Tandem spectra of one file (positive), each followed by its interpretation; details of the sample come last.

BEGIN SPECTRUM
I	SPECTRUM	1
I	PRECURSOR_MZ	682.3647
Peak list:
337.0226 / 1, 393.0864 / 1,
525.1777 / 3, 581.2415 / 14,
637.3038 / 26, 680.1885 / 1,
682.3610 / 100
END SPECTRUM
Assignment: Ranked ion formulas (unconfirmed): C31H56NO15+, score 0.24. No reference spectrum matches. tR 153 s.

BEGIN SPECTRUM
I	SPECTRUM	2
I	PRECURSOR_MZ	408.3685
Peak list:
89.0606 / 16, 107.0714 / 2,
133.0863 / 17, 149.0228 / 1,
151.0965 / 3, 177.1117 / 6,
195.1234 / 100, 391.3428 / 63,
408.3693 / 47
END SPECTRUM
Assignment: [M+NH4]+ of C22H46O5; a weak lead is 2-[2-[2-(2-tetradecoxyethoxy)ethoxy]ethoxy]ethanol, CCCCCCCCCCCCCCOCCOCCOCCOCCO or something close to it. Likely class: Organooxygen compounds. tR 154 s.
Assigned peaks: 195.1234 C8H19O5+ | 391.3428 C22H47O5+ loss of NH3 | 408.3693 C22H50NO5+ precursor
Candidates for C22H46O5 [M+NH4]+, with the chance of each: 2-[2-[2-(2-tetradecoxyethoxy)ethoxy]ethoxy]ethanol, CCCCCCCCCCCCCCOCCOCCOCCOCCO (0.51) | not listed (0.49)

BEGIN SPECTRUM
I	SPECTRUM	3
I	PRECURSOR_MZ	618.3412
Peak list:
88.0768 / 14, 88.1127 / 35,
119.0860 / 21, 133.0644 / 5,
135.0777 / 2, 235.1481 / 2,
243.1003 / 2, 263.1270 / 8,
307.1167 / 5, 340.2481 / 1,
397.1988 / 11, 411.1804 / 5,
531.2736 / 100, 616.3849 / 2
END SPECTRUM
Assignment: Small ions: 119.0860 C9H11+, 88.1127 C5H14N+, 88.0768 C4H10NO+. Ranked ion formulas (unconfirmed): C30H53NO10P+, score 0.23; C37H48NO7+, score 0.18. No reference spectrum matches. tR 154 s.

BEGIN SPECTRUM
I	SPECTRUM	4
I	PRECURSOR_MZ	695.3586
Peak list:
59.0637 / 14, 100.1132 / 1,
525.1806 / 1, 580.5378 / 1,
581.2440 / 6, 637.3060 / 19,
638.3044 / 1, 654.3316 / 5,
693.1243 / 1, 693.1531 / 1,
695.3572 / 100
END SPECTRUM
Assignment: Tentative composition C35H57N2O8P2+. Another ion of the same compound would help confirm this. tR 155 s.
Assigned peaks: 525.1806 C25H35O8P2+ | 581.2440 C29H43O8P2+ | 637.3060 C33H51O8P2+ loss of C2H6N2 | 654.3316 C33H54NO8P2+ loss of C2H3N | 695.3572 C35H57N2O8P2+ precursor

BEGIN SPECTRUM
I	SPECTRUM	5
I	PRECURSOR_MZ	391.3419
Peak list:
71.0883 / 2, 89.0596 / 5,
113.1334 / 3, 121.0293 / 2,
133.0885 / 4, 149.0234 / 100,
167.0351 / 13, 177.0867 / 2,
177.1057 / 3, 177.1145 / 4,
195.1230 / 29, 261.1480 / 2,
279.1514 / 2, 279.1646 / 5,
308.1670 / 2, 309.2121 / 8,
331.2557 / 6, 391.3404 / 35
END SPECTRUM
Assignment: Ion formula C22H47O5+; adduct and structure open. A better scan would help confirm this. tR 157 s.

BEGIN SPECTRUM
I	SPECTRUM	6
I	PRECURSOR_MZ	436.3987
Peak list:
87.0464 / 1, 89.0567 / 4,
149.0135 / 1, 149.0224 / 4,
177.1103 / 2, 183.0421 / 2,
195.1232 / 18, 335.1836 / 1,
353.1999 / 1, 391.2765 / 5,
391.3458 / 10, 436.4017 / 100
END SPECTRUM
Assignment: Tentative composition C24H54NO5+. A better scan would help confirm this. tR 157 s.

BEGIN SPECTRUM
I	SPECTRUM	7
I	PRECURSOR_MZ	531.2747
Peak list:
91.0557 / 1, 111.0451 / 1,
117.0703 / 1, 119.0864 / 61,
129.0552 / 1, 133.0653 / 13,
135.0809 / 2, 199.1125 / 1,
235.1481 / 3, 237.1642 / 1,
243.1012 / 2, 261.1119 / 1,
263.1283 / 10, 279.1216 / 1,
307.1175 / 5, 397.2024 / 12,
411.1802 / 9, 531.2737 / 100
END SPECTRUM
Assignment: Tentative composition C33H39O6+. Another ion of the same compound would help confirm this. tR 157 s.
Assigned peaks: 119.0864 C9H11+ | 133.0653 C9H9O+ | 235.1481 C18H19+ | 263.1283 C15H19O4+ | 307.1175 C16H19O6+ | 397.2024 C24H29O5+ | 411.1802 C24H27O6+ | 531.2737 C33H39O6+ precursor

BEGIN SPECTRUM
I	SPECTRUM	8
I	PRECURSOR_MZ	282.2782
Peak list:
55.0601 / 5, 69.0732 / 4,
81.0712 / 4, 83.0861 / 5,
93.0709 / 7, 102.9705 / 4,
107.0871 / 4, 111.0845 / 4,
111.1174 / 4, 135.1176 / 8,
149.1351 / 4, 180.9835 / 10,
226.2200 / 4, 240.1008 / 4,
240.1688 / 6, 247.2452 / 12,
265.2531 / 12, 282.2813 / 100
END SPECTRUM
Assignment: Ion formula C18H36NO+; adduct and structure open. tR 159 s.

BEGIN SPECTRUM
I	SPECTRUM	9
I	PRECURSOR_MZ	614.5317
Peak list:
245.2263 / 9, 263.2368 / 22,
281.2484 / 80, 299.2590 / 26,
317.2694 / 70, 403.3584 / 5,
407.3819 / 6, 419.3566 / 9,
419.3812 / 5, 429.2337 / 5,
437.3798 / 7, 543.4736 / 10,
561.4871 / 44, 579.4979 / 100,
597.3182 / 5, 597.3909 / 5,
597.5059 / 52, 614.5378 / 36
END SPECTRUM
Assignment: Likely formula C36H68O6 ([M+NH4]+, ion C36H72NO6+). tR 159 s.
Assigned peaks: 245.2263 C18H29+ | 263.2368 C18H31O+ | 281.2484 C18H33O2+ | 299.2590 C18H35O3+ | 317.2694 C18H37O4+ | 543.4736 C36H63O3+ loss of H9NO3 | 561.4871 C36H65O4+ loss of 2 H2O + NH3 | 579.4979 C36H67O5+ loss of H2O + NH3 | 597.5059 C36H69O6+ loss of NH3 | 614.5378 C36H72NO6+ precursor

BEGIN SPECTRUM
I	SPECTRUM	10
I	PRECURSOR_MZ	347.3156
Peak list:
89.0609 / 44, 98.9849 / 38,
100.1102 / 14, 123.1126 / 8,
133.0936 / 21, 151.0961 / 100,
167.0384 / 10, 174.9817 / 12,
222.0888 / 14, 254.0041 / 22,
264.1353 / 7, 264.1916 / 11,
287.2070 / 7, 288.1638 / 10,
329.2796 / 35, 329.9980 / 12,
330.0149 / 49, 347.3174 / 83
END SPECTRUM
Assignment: Tentative composition C20H43O4+. tR 162 s.

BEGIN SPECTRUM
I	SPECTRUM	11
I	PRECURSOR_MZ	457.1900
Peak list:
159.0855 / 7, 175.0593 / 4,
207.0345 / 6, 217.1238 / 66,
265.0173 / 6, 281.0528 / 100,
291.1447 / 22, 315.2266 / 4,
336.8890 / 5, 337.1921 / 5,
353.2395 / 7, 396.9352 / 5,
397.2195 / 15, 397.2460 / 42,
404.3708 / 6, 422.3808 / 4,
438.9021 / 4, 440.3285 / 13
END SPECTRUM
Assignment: Likely siloxane background ion. A better scan would help confirm this. tR 163 s.

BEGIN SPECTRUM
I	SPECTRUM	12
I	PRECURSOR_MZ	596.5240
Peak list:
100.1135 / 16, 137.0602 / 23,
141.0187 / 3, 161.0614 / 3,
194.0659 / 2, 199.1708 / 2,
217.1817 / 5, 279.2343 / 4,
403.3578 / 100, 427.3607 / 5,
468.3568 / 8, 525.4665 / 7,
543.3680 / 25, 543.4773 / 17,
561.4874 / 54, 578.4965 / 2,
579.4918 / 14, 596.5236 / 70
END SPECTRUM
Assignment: Tentative composition C36H70NO5+. Another ion of the same compound would help confirm this. tR 164 s.

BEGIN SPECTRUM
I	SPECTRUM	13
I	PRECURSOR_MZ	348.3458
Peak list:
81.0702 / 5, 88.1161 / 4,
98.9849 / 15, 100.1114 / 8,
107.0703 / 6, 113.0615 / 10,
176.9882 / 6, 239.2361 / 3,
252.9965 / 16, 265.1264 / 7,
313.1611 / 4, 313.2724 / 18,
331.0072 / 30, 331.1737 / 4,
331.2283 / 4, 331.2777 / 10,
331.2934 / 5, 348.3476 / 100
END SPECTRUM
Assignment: Small ions: 107.0703 C4H11O3+, 100.1114 C6H14N+, 81.0702 C6H9+. No confident formula. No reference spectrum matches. tR 164 s.

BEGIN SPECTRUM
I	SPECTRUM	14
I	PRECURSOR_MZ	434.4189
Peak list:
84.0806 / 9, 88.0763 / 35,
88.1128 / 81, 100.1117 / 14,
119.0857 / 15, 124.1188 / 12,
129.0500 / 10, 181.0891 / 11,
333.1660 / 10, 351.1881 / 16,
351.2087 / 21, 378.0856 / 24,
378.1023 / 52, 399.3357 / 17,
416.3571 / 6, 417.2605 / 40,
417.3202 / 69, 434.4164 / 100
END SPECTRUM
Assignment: Small ions: 119.0857 C9H11+, 100.1117 C6H14N+, 88.1128 C5H14N+, 88.0763 C4H10NO+, 84.0806 C5H10N+. No confident formula. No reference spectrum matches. tR 164 s.

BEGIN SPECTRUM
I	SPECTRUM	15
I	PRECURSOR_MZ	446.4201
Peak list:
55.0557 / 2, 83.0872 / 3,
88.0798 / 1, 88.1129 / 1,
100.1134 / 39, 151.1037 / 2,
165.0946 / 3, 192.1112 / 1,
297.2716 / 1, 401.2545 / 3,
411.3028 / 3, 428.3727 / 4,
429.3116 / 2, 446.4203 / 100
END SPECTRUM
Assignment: Small ions: 100.1134 C6H14N+. Ranked ion formulas (unconfirmed): C26H56NO4+, score 0.22. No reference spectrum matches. tR 164 s.

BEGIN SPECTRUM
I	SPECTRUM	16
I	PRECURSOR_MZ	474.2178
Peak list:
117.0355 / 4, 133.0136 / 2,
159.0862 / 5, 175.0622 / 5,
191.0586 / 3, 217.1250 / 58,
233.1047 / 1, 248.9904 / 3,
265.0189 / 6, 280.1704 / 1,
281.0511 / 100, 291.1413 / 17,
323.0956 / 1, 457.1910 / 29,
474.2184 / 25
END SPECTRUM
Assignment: Likely siloxane background ion. tR 165 s.

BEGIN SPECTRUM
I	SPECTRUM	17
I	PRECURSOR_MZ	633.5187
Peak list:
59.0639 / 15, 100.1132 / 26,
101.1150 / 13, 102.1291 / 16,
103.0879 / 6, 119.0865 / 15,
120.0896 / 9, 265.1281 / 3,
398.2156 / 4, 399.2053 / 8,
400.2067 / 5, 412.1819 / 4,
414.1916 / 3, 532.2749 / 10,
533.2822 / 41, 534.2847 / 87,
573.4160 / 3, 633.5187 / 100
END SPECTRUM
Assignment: Tentative composition C38H69N2O5+. Another ion of the same compound would help confirm this. tR 166 s.

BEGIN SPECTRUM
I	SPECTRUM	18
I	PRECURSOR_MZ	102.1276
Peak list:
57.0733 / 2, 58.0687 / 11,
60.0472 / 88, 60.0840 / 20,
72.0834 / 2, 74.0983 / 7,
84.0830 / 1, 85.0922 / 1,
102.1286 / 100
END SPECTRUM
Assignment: Tentative composition C6H16N+. tR 167 s.

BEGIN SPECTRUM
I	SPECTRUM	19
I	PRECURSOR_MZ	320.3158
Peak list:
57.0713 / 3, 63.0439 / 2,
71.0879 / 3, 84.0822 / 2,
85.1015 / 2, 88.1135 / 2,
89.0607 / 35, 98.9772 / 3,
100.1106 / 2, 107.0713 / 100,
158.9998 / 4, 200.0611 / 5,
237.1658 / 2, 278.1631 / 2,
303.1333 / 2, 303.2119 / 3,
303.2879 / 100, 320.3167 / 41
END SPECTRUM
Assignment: [M+NH4]+ of C18H38O3; a weak lead is 2-(2-tetradecoxyethoxy)ethanol, CCCCCCCCCCCCCCOCCOCCO or something close to it. tR 167 s.
Assigned peaks: 107.0713 C4H11O3+ | 303.2879 C18H39O3+ loss of NH3 | 320.3167 C18H42NO3+ precursor
Candidates for C18H38O3 [M+NH4]+, with the chance of each: 2-(2-tetradecoxyethoxy)ethanol, CCCCCCCCCCCCCCOCCOCCO (0.62) | not listed (0.38)

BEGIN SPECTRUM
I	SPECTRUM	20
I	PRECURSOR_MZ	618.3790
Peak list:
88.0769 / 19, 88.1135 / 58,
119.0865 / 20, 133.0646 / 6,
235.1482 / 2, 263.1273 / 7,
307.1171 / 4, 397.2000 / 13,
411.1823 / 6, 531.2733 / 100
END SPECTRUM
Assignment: Small ions: 119.0865 C9H11+, 88.0769 C4H10NO+. No confident formula. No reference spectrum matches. tR 168 s.

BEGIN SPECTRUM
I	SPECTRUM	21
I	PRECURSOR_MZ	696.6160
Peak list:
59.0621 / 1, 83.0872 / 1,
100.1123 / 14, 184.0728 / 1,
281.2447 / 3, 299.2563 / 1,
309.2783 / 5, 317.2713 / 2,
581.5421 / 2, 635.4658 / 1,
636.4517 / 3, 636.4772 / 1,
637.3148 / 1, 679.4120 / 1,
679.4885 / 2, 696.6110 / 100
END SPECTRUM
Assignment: Small ions: 100.1123 C6H14N+. Ranked ion formulas (unconfirmed): C42H82NO6+, score 0.23. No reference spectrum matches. tR 169 s.

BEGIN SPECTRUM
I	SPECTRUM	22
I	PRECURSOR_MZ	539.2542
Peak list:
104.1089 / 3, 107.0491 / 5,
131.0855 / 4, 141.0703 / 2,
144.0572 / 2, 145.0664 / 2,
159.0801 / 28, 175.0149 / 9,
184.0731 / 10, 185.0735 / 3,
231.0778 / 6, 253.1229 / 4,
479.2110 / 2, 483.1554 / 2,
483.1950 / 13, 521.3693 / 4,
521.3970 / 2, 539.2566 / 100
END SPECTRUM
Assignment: Neutral losses: C4H8 to 483.1950. Small ions: 141.0703 C11H9+, 131.0855 C10H11+. No confident formula. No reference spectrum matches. tR 169 s.

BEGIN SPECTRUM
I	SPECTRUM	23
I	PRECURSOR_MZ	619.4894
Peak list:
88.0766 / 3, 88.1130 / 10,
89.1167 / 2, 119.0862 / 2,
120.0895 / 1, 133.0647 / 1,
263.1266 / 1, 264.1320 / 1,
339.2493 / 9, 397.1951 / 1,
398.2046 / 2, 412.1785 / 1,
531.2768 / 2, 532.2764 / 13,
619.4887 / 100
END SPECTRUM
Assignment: Tentative composition C36H68NaO6+. Another ion of the same compound would help confirm this. tR 170 s.

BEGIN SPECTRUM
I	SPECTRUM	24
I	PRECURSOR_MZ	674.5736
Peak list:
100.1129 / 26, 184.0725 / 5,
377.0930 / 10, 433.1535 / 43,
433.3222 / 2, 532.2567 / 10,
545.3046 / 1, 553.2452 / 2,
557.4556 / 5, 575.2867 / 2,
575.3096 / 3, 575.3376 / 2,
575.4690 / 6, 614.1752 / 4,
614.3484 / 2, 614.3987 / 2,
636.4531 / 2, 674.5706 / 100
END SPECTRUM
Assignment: Tentative composition C42H76NO5+. A better scan would help confirm this. tR 171 s.

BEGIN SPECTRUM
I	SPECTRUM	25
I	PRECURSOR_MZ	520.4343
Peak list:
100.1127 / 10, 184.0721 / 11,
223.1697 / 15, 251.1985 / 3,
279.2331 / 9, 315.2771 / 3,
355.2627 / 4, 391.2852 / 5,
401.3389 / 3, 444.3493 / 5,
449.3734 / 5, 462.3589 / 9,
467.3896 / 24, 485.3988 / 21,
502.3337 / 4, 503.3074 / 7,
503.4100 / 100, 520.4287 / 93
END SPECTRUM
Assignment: Neutral losses: NH3 to 503.4100, H2O + NH3 to 485.3988. Ranked ion formulas (unconfirmed): C32H58NO4+, score 0.90. Under C32H58NO4+: assigned ions: 503.4100 C32H55O4+, 485.3988 C32H53O3+, 467.3896 C32H51O2+, 462.3589 C28H48NO4+, 391.2852 C24H39O4+, 279.2331 C18H31O2+, 223.1697 C14H23O2+. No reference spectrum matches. tR 173 s.

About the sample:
Organism or sample type: Homo sapiens
Method: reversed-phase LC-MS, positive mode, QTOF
Material: plasma
Clinical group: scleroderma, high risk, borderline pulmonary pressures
Treatment: peak exercise
Study: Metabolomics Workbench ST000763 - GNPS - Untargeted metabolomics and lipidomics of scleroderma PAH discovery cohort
